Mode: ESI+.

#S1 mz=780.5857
strong (>30%): 184.0730 [C5H15NO4P+]
medium (5-30%): 605.5468 [C39H73O4+] 603.5406 600.5096 599.4957 593.5293 392.2860 389.3449 389.3028 [C25H41O3+] 359.2983 307.3014 272.1813 270.0114 264.2676 [C18H34N+] 245.0889 185.0769 146.9826 133.0982 104.1083
weak (<5%): 417.8955 265.2556 149.1464
Annotation: Ion formula probably C45H83NO7P+. It comes off at 10.8 min.

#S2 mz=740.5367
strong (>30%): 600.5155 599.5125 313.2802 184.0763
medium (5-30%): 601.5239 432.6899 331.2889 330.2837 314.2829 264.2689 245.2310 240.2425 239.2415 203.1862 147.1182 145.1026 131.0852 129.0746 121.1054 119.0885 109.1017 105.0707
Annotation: Low-mass fragments fit 131.0852 C10H11+, 109.1017 C8H13+. It comes off at 11.9 min.

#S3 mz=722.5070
strong (>30%): 359.2538 184.0730 [C5H15NO4P+]
medium (5-30%): 720.5765 626.5641 585.5095 366.2595 364.2579 [C22H36O4+•] 361.2765 [C26H35N+•] 360.2606 328.2631 [C22H34NO+] 279.0163 266.2832 [C18H36N+] 231.1276 229.0502 [C13H9O4+] 201.1611 200.1431 [C14H18N+] 186.0801 185.0749 159.1134 145.0977 133.1008 [C10H13+] 125.0016
Annotation: Ion formula probably C41H73NO7P+. It comes off at 11.7 min.

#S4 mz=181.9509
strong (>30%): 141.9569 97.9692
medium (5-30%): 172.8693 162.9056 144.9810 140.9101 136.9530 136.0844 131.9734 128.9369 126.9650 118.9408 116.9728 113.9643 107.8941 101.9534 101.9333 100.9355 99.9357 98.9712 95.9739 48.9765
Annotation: Likely inorganic or metal-containing ion. It comes off at 16.5 min.

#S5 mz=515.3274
strong (>30%): 459.2604 403.2005 [C23H32O4P+] 347.1396 [C19H24O4P+] 291.0780 [C15H16O4P+]
medium (5-30%): 515.3226 [C31H48O4P+ precursor] 477.3229 404.2050 368.8788 348.1468 [C19H25O4P+•] 328.8755 292.0764 280.1653 267.1383 256.2701 253.0979 [C13H18O3P+] 246.1107 226.1120 215.0484 197.0363 [C9H10O3P+] 158.9971 148.1214 147.1167 [C11H15+]
Annotation: C31H48O4P+; most likely C31H47O4P as [M+H]+. No structure assigned. It comes off at 11.1 min.
Possible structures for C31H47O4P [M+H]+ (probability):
  CC(=O)CP(=O)(Oc1ccc(C(C)(C)C)cc1C(C)(C)C)Oc1ccc(C(C)(C)C)cc1C(C)(C)C (in silico): 6%
  CC(C)(C)c1cc2c(c(C(C)(C)C)c1)OP(=O)(O)Oc1c(cc(C(C)(C)C)cc1C(C)(C)C)CCC2: 6%
  not listed: 88%

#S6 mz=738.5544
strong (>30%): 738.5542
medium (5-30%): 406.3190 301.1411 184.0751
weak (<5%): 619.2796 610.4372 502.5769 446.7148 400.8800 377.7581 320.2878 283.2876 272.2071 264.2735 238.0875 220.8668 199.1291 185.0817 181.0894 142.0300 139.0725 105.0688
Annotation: Low-mass fragments fit 105.0688 C8H9+. It comes off at 11.0 min.

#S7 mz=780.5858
strong (>30%): 389.3055 [C25H41O3+] 184.0728 [C5H15NO4P+]
medium (5-30%): 599.5004 [C39H67O4+] 592.5283 [C37H70NO4+] 591.5378 577.5166 [C37H69O4+] 417.3595 392.2946 [C27H38NO+] 391.3112 390.3093 307.2950 185.0726 146.9829 [C4H4O4P+] 131.0871 125.0017 110.1251 107.0866 99.0502
weak (<5%): 722.4938 654.3322 487.6842 121.1013 [C9H13+]
Annotation: C45H83NO7P+; most likely C45H82NO7P as [M+H]+. No structure assigned. It comes off at 10.9 min.

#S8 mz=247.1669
strong (>30%): 148.0867 [C8H10N3+ loss of C4H9N3] 124.0875 [C6H10N3+]
medium (5-30%): 165.1135 [C8H13N4+ loss of C4H6N2] 125.0896 107.0613
weak (<5%): 189.1130 [C10H13N4+ loss of C2H6N2] 149.0892
Annotation: Ion formula probably C12H19N6+. It comes off at 16.3 min.

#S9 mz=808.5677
strong (>30%): 808.5679 [C42H83NO11P+ precursor] 749.4929 [C39H74O11P+ loss of C3H9N] 625.5037 [C37H69O7+] 184.0703 146.9792 [C3HNO6+•]
medium (5-30%): 751.5008 750.4977 627.5110 [C37H72O5P+] 626.5112 604.5261 603.5229 465.2253 [C21H38O9P+] 164.9905
weak (<5%): 806.5458 628.5118 626.5811 625.5726 443.2440 263.2336 185.0724 147.9816 121.1038
Annotation: C42H83NO11P+; most likely C42H82NO11P as [M+H]+. No structure assigned. A better scan would help confirm this. It comes off at 10.2 min.
Possible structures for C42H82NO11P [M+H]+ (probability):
  CCCCCCCCCCCCCCCC(=O)OCC(COP(=O)([O-])OCC[N+](C)(C)C)OC(=O)CCCCCCCC1OOC(CCCCCCCC)O1: 28%
  not listed: 72%

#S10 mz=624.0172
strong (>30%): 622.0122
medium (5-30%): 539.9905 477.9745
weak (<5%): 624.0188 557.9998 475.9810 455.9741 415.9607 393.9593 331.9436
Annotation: Likely inorganic or metal-containing ion. It comes off at 9.8 min.

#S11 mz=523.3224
strong (>30%): 523.3224 [C27H48NaO8+ precursor] 464.3073 463.3020 [C25H44NaO6+ loss of C2H4O2]
medium (5-30%): 465.3004 459.6884 403.2791 [C23H40NaO4+] 381.2959 [C21H42NaO4+] 381.0919 341.3100 337.1948 331.1577 305.2342 247.2315 232.9482 229.1413 [C10H22NaO4+] 196.9314 185.0762 184.1147 184.0724 [C9H12O4+•] 183.1343 [C9H20NaO2+] 139.1110 [C9H15O+] 121.0992
Annotation: Ion formula probably C27H48NaO8+. It comes off at 10.1 min.
Possible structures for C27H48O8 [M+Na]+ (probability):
  2,3-diacetyloxypropyl 12-acetyloxyoctadecanoate, CCCCCCC(CCCCCCCCCCC(=O)OCC(COC(C)=O)OC(C)=O)OC(C)=O: 23%
  2,3-diacetyloxypropyl 9-acetyloxyoctadecanoate, CCCCCCCCCC(CCCCCCCC(=O)OCC(COC(C)=O)OC(C)=O)OC(C)=O: 9%
  2,3-diacetyloxypropyl 3-acetyloxyoctadecanoate, CCCCCCCCCCCCCCCC(CC(=O)OCC(COC(C)=O)OC(C)=O)OC(C)=O: 8%
  2,3-diacetyloxypropyl 10-acetyloxyoctadecanoate, CCCCCCCCC(CCCCCCCCC(=O)OCC(COC(C)=O)OC(C)=O)OC(C)=O: 6%
  1,3-diacetyloxypropan-2-yl 9-acetyloxyoctadecanoate, CCCCCCCCCC(CCCCCCCC(=O)OC(COC(C)=O)COC(C)=O)OC(C)=O: 4%
  not listed: 50%

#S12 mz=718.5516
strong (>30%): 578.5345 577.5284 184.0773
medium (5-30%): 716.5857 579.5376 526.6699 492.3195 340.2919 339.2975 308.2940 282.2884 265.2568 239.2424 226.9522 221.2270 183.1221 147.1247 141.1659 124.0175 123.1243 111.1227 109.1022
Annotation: Low-mass fragments fit 147.1247 C5H15N4O+. It comes off at 12.5 min.

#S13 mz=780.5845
strong (>30%): 361.2749 [C23H37O3+] 184.0725 [C5H15NO4P+]
medium (5-30%): 641.5746 420.3256 [C29H42NO+] 390.3017 [C24H40NO3+] 389.3025 [C25H41O3+] 362.2752 335.3290 [C23H43O+] 185.0777 146.9841 [C4H4O4P+]
weak (<5%): 494.3617 392.2905 [C20H43NO4P+] 330.2735 322.3562 269.2249 203.1752 155.0121 135.1154 125.0028 120.0863 105.0672 95.0852 [C7H11+]
Annotation: Ion formula probably C45H83NO7P+. It comes off at 11.4 min.

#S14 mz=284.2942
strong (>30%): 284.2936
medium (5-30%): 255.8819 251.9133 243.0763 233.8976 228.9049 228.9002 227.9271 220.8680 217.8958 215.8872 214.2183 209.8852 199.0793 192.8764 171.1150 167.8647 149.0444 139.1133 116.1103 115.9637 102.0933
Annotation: Ion formula probably C18H38NO+. It comes off at 8.9 min.

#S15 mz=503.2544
strong (>30%): 313.1199 [C15H22O5P+] 227.0468 [C10H12O4P+]
medium (5-30%): 448.1925 447.1935 [C24H32O6P+ loss of C4H8] 314.1216 284.1110 283.1084 [C14H20O4P+] 257.0566 [C11H14O5P+] 239.0464 [C11H12O4P+] 228.0513 175.0150 [C6H8O4P+] 171.1166 [C13H15+] 156.0936 133.0646 [C9H9O+] 119.0859 [C9H11+]
weak (<5%): 391.1310 370.1896 369.1810 [C19H30O5P+] 172.1184 147.0805 [C10H11O+] 129.0702 128.0634
Annotation: Ion formula probably C28H40O6P+. It comes off at 8.7 min.

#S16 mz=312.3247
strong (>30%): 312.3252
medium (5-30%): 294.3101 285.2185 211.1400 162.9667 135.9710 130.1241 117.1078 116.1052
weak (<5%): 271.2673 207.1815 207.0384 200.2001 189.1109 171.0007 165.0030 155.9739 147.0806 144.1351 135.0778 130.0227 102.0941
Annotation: Ion formula probably C20H42NO+. A better scan would help confirm this. It comes off at 10.1 min.

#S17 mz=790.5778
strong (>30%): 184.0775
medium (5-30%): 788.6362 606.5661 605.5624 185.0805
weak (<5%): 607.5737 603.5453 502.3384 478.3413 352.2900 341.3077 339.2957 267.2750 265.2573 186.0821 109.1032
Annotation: Ion formula probably C46H81NO7P+. A better scan would help confirm this. It comes off at 12.3 min.

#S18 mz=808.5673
strong (>30%): 808.5672 [C42H83NO11P+ precursor] 749.4941 [C39H74O11P+ loss of C3H9N] 625.5035 [C37H69O7+] 184.0699 146.9795 [C3HNO6+•]
medium (5-30%): 751.4986 750.4986 626.5065 604.5247 603.5214 465.2280
weak (<5%): 627.5110 524.3000 267.2594 263.2333 185.0695 164.9884 149.1271 147.9828 124.9980 123.1151
Annotation: C42H83NO11P+; most likely C42H82NO11P as [M+H]+. No structure assigned. A better scan would help confirm this. It comes off at 10.1 min.
Possible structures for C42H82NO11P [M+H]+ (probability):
  CCCCCCCCCCCCCCCC(=O)OCC(COP(=O)([O-])OCC[N+](C)(C)C)OC(=O)CCCCCCCC1OOC(CCCCCCCC)O1: 28%
  not listed: 72%

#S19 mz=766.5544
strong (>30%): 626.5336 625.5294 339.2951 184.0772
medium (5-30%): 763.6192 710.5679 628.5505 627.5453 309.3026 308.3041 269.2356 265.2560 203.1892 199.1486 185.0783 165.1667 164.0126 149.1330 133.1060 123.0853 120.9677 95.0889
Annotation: Ion formula probably C40H81NO10P+. A better scan would help confirm this. It comes off at 12.1 min.

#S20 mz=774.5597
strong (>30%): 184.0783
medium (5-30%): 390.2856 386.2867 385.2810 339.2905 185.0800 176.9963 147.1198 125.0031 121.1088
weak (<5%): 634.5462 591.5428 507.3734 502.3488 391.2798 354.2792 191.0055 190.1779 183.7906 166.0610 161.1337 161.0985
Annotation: Ion formula probably C42H81NO9P+. Much of the strong signal is not assigned to this ion. It comes off at 12.2 min.

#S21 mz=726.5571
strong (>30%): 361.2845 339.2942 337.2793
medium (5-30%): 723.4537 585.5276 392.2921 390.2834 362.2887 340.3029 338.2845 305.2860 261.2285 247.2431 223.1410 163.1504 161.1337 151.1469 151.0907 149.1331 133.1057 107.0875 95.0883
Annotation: Low-mass fragments fit 151.1469 C11H19+, 149.1331 C11H17+. It comes off at 12.4 min.

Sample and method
Organism: Homo sapiens
Acquired on: maXis
Method: organic extract, maXis
Material: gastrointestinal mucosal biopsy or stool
Dataset: Human dataset
MassIVE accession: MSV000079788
